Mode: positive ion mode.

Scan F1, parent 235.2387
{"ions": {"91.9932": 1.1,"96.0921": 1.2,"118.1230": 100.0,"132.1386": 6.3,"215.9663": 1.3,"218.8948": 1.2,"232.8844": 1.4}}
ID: Tentative composition C12H31N2O2+. Estimated probability 0.71. Elutes at 31.8 min.
Fragment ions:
  132.1386 C7H18NO+
  118.1230 C6H16NO+

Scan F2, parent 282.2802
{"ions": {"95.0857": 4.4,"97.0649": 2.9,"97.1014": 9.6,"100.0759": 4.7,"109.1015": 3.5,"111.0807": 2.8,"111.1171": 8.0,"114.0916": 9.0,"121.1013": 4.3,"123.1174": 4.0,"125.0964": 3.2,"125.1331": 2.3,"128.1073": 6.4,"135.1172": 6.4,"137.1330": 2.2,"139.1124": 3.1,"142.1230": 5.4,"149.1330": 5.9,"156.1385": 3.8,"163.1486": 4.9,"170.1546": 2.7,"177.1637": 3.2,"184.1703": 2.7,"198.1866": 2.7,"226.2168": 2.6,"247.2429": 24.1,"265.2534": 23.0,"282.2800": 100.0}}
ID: A weak lead: FA 18:1 amide, C18H35NO, [M+H]+. Estimated probability 0.61. Elutes at 31.9 min.
Fragment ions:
  282.2800 precursor
  265.2534 C18H33O+ (loss of NH3)
  247.2429 C18H31+ (loss of H2O + NH3)
  226.2168 C14H28NO+ (loss of C4H8)
  198.1866 C12H24NO+ (loss of C6H12)
  184.1703 C11H22NO+ (loss of C7H14)
  170.1546 C10H20NO+
  156.1385 C9H18NO+
  149.1330 C11H17+
  142.1230 C8H16NO+
  139.1124 C9H15O+
  137.1330 C10H17+
  135.1172 C10H15+
  128.1073 C7H14NO+
  125.1331 C9H17+
  125.0964 C8H13O+
  123.1174 C9H15+
  121.1013 C9H13+
  114.0916 C6H12NO+
  111.1171 C8H15+
  111.0807 C7H11O+
  109.1015 C8H13+
  100.0759 C5H10NO+
  97.1014 C7H13+
  97.0649 C6H9O+
  95.0857 C7H11+

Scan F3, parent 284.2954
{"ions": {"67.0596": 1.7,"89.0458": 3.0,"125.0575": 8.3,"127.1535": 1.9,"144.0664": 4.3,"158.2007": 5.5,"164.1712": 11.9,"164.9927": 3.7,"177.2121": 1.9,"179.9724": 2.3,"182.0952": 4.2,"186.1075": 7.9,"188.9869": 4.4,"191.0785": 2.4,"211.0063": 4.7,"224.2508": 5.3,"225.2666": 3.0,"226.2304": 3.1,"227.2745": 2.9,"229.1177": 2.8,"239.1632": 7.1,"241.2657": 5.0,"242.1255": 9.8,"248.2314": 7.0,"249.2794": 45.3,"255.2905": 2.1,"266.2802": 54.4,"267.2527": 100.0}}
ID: Tentative composition C18H38NO+. Some main peaks are unassigned, so the spectrum may be mixed. Elutes at 32.0 min.

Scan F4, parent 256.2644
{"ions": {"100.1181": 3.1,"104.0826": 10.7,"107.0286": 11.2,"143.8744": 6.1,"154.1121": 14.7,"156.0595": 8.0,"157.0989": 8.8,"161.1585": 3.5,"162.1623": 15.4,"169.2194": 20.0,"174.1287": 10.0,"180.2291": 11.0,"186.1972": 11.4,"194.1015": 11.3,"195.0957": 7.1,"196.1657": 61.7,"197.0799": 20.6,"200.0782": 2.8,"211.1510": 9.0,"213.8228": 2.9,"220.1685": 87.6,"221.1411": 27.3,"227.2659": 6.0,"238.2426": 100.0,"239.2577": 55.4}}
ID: Tentative composition C16H34NO+. A better scan would help confirm this. Some main peaks are unassigned, so the spectrum may be mixed. Elutes at 32.1 min.

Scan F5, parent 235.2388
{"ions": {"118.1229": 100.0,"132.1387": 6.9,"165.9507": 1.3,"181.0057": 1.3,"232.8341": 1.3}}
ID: Tentative composition C12H31N2O2+. Estimated probability 0.68. Elutes at 32.1 min.
Fragment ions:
  132.1387 C7H18NO+
  118.1229 C6H16NO+

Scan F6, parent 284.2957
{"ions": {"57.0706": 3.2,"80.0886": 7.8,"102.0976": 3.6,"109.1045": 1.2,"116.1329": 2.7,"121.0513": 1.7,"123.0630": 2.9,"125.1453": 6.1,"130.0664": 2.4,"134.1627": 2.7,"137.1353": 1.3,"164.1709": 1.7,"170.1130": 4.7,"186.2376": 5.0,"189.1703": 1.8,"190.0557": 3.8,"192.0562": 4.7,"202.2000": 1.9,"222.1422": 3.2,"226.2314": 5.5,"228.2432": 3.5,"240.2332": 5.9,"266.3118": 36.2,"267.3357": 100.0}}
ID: Tentative composition C18H38NO+. Some main peaks are unassigned, so the spectrum may be mixed. Elutes at 32.2 min.

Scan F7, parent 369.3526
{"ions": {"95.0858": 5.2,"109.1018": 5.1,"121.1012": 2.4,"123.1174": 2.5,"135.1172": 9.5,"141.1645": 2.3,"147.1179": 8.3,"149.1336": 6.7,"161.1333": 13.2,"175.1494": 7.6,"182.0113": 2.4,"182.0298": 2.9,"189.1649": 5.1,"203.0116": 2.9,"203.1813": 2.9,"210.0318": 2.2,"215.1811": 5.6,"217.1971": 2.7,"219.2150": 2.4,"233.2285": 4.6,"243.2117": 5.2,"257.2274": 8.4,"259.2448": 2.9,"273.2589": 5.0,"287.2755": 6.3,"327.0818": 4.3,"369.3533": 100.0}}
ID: Likely Cholesterol, CC(C)CCCC(C)C1CCC2C3CC=C4CC(O)CCC4(C)C3CCC12C or a close isomer (C27H46O, [M+H-H2O]+). Estimated probability 0.82. Elutes at 32.2 min.
Structure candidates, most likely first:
  Cholesterol, CC(C)CCCC(C)C1CCC2C3CC=C4CC(O)CCC4(C)C3CCC12C as [M+H-H2O]+ (28%)
  CCCCCCC(C)C1CCC2C3CC=C4CC(O)CCC4(C)C3CCC12C as [M+H-H2O]+ (10%)
  5-beta-cholestan-3-beta,6-beta-diol, CC(C)CCCC(C)C1CCC2C3CC(O)C4CC(O)CCC4(C)C3CCC12C as [M+H-2H2O]+ (8%)
  5beta-cholestane-3alpha,7alpha-diol, CC(C)CCCC(C)C1CCC2C3C(O)CC4CC(O)CCC4(C)C3CCC12C as [M+H-2H2O]+ (4%)
  CC(CCC(C)(C)C)C1CCC2C3CC=C4CC(O)CCC4(C)C3CCC12C as [M+H-H2O]+ (4%)
  something else (46%)
Fragment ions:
  369.3533 precursor
  273.2589 C20H33+ (loss of C7H12)
  257.2274 C19H29+
  243.2117 C18H27+
  189.1649 C14H21+
  175.1494 C13H19+
  161.1333 C12H17+
  149.1336 C11H17+
  147.1179 C11H15+
  141.1645 C10H21+
  135.1172 C10H15+
  123.1174 C9H15+
  121.1012 C9H13+
  109.1018 C8H13+
  95.0858 C7H11+

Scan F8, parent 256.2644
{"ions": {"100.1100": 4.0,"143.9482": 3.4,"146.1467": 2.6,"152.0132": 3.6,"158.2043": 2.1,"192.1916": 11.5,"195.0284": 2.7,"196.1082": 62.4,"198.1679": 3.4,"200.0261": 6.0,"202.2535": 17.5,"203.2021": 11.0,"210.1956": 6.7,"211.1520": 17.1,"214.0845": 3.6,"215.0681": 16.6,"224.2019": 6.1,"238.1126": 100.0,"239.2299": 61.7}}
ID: Tentative composition C16H34NO+. A better scan would help confirm this. Some main peaks are unassigned, so the spectrum may be mixed. Elutes at 32.3 min.

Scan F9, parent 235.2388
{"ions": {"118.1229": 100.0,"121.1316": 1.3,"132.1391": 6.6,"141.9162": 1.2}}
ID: Tentative composition C12H31N2O2+. Estimated probability 0.69. Elutes at 32.3 min.
Fragment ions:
  132.1391 C7H18NO+
  118.1229 C6H16NO+

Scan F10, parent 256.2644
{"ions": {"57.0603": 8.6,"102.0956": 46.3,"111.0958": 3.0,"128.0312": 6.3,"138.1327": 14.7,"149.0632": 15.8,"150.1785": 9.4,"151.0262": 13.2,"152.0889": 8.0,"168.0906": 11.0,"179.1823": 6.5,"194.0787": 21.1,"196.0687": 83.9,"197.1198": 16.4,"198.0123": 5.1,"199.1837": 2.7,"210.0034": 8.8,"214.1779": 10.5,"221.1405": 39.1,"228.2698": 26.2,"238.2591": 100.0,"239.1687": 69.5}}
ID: Tentative composition C16H34NO+. A better scan would help confirm this. Some main peaks are unassigned, so the spectrum may be mixed. Elutes at 32.5 min.

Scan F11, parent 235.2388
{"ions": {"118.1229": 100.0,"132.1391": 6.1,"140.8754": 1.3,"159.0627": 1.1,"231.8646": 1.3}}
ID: Tentative composition C12H31N2O2+. Estimated probability 0.68. Elutes at 32.5 min.
Fragment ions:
  132.1391 C7H18NO+
  118.1229 C6H16NO+

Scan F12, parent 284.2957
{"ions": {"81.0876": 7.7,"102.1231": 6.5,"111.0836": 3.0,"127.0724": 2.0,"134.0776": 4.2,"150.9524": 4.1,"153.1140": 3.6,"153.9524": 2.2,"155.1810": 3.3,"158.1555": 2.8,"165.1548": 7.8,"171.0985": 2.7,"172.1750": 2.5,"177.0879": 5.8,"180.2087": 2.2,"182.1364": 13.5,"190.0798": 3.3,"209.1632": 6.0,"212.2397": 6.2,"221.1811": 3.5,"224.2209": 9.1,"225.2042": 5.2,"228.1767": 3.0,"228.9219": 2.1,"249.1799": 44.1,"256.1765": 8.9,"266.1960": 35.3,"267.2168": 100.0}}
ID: Tentative composition C18H38NO+. Some main peaks are unassigned, so the spectrum may be mixed. Elutes at 32.6 min.

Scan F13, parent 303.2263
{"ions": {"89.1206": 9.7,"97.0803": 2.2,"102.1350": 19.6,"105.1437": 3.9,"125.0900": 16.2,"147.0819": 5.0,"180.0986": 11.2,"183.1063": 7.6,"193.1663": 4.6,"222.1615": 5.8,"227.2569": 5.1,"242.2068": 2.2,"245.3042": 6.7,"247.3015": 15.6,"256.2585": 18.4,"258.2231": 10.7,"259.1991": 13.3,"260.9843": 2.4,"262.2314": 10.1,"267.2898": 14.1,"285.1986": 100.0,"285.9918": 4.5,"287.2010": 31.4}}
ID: Tentative composition C13H32N2NaO4+. This ion alone may not settle the call. Some main peaks are unassigned, so the spectrum may be mixed. Elutes at 32.6 min.

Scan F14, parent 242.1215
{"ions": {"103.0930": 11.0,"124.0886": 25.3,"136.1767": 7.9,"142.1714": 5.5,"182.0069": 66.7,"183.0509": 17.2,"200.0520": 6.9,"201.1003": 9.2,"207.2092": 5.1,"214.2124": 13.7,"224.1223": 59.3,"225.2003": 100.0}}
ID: Tentative composition C12H20NO2S+. A better scan would help confirm this. Some main peaks are unassigned, so the spectrum may be mixed. Elutes at 32.7 min.

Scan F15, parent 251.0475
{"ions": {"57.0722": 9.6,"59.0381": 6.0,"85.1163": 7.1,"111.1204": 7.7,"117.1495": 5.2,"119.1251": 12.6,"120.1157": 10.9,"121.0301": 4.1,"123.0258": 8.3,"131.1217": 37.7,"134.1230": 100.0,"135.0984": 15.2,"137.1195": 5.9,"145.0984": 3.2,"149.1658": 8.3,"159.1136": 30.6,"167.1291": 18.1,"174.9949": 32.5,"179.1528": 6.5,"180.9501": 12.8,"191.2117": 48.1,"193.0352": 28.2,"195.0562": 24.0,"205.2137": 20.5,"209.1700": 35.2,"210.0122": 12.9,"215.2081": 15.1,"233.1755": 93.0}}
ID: No annotation. Elutes at 32.7 min.

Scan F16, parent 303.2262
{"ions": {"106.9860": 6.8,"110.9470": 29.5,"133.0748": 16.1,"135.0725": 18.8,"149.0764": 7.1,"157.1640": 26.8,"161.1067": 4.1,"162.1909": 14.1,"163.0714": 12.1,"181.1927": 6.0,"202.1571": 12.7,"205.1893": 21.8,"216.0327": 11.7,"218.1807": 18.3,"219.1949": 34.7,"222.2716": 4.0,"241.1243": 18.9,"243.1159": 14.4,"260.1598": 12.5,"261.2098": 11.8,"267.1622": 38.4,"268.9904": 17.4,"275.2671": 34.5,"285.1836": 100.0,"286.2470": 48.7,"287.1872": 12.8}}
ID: Tentative composition C13H32N2NaO4+. This ion alone may not settle the call. Some main peaks are unassigned, so the spectrum may be mixed. Elutes at 32.8 min.

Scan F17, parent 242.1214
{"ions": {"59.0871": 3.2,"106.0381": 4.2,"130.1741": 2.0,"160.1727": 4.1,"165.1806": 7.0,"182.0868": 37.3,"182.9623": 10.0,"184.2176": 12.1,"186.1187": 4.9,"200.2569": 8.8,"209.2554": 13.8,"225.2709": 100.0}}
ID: Tentative composition C12H20NO2S+. A better scan would help confirm this. Some main peaks are unassigned, so the spectrum may be mixed. Elutes at 32.8 min.

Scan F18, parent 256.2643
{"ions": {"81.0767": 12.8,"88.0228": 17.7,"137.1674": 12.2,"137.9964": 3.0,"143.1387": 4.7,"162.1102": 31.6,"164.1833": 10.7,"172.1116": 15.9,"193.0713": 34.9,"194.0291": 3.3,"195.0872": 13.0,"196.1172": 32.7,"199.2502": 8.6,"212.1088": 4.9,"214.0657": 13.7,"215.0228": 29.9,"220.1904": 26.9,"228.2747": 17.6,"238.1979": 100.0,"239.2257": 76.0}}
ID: Tentative composition C16H34NO+. A better scan would help confirm this. Some main peaks are unassigned, so the spectrum may be mixed. Elutes at 32.8 min.

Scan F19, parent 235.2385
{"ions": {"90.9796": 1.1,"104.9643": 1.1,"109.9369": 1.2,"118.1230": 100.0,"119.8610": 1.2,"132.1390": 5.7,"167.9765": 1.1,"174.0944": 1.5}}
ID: Tentative composition C12H31N2O2+. Estimated probability 0.54. Elutes at 32.9 min.
Fragment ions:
  132.1390 C7H18NO+
  118.1230 C6H16NO+

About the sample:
Species: Homo sapiens
Mass spectrometer: LTQ Orbitrap Velos
Material: cells
Treatment: mock infection
Strain: HEK293T-ACE2
Study: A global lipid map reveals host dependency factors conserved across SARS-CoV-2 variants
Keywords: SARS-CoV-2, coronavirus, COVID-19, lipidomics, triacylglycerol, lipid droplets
